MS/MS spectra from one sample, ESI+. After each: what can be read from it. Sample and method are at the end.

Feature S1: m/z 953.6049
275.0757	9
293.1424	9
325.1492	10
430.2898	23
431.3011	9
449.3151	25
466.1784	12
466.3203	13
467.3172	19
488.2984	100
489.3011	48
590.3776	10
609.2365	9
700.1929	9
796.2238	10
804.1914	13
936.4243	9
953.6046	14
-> Ion formula probably C52H86N2NaO12+. (p = 0.84). Elutes at 5.1 min.
Peak formulas, by exact mass: 953.6046 precursor; 275.0757 C11H15O8+

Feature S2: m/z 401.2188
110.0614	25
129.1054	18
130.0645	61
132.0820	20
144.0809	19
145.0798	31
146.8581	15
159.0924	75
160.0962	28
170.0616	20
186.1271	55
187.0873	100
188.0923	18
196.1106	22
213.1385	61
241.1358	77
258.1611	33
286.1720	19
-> By mass alone: 144.0809 C10H10N+, 130.0645 C9H8N+. Often a marker: 130.0645 (indole methylene); isomers are possible. Elutes at 3.5 min.

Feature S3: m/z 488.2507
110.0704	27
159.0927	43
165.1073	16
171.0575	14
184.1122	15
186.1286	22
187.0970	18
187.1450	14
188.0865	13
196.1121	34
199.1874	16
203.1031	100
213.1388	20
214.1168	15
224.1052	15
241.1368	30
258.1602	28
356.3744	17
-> No annotation. Elutes at 3.2 min.

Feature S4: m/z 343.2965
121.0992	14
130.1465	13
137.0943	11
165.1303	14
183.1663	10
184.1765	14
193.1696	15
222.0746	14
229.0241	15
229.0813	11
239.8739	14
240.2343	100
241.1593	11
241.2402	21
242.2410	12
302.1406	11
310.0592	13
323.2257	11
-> Ion formula probably C19H39N2O3+. Much of the strong signal is not assigned to this ion. Elutes at 5.6 min.

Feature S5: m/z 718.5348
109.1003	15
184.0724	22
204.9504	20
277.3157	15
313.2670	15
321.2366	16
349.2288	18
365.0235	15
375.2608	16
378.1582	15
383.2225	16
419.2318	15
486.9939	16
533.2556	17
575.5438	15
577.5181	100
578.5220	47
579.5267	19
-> Ion formula probably C39H77NO8P+. (p = 0.75). Elutes at 7.6 min.
Peak formulas, by exact mass: 577.5181 C37H69O4+; 383.2225 C24H31O4+; 184.0724 C5H15NO4P+; 109.1003 C8H13+

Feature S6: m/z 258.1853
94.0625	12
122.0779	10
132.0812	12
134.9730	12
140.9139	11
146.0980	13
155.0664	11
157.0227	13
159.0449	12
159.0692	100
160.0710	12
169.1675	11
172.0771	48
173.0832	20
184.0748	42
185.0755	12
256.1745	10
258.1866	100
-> By mass alone: 132.0812 C9H10N+. Elutes at 5.8 min.

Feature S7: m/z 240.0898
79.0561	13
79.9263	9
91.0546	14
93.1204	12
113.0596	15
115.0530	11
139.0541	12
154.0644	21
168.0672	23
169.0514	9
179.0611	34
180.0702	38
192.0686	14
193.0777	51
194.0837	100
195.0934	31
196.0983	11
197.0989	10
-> Losses from the precursor: CH2O2 to 194.0837. By mass alone: 91.0546 C7H7+. Elutes at 4.7 min.

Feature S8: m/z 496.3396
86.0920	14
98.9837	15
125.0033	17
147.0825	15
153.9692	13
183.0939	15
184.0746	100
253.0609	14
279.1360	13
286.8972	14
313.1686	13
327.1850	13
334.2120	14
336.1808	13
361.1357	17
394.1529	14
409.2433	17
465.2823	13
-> The ion is C24H51NO7P+. Elutes at 6.7 min.

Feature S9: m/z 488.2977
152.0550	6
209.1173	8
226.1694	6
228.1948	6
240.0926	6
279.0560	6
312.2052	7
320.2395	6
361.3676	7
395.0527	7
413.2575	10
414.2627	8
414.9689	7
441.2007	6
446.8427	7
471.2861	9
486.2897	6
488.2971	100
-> Ion formula probably C26H43NNaO6+. Elutes at 5.0 min.

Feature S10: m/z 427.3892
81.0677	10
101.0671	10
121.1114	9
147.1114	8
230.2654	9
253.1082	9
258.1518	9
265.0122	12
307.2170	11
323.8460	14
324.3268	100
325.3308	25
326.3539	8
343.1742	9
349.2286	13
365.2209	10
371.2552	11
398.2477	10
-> Likely formula C25H50N2O3 ([M+H]+, ion C25H51N2O3+). (p = 0.72). Elutes at 7.4 min.
Peak formulas, by exact mass: 324.3268 C21H42NO+; 147.1114 C6H15N2O2+
Structure candidates for C25H50N2O3 [M+H]+, most likely first: carboxymethyl-dimethyl-[3-(octadecanoylamino)propyl]azanium, CCCCCCCCCCCCCCCCCC(=O)NCCC[N+](C)(C)CC(=O)[O-]: 38%; CC(C)CCCCCCCCCCCCCCC(=O)NCCC[N+](C)(C)CC(=O)[O-]: 9%; CC(C)CCCCCCCCCCCCCCC(=O)NCCC[N+]1([O-])CCOCC1: 4%; other: 49%

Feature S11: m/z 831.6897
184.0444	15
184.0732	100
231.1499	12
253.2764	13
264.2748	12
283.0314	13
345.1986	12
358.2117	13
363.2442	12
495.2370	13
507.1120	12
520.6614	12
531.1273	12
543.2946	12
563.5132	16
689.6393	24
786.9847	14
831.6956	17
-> Ion formula probably C47H96N2O7P+. This scan alone may not settle the call. Elutes at 7.6 min.

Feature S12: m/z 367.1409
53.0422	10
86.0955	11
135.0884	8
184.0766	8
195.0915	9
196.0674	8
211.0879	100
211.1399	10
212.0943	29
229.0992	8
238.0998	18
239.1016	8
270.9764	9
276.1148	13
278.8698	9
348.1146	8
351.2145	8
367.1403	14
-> Losses from the precursor: C5H7NO3 to 238.0998. By mass alone: 86.0955 C5H12N+. Elutes at 4.0 min.

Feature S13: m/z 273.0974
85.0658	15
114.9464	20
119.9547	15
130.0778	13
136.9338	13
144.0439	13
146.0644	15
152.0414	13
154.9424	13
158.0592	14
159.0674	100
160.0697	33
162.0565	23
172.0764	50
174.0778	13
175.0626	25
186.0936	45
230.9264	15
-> By mass alone: 85.0658 C5H9O+. Elutes at 5.9 min.

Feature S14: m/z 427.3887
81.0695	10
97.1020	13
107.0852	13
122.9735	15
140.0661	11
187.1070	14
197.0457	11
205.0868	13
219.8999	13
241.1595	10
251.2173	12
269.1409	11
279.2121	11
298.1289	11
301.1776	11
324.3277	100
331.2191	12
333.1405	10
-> Ion formula probably C25H51N2O3+. Elutes at 6.8 min.

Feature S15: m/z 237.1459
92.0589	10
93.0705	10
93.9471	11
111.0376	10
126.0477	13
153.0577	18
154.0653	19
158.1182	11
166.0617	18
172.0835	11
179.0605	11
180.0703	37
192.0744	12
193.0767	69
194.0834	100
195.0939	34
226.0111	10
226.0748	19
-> By mass alone: 158.1182 C8H16NO2+. Elutes at 5.4 min.

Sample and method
Species: Pseudomonas aeruginosa
MS platform: maXis
Treatment: no bicarbonate (control)
Strain: PACF08
Study: Bicarbonate and Pseudomonas 3D
Accession: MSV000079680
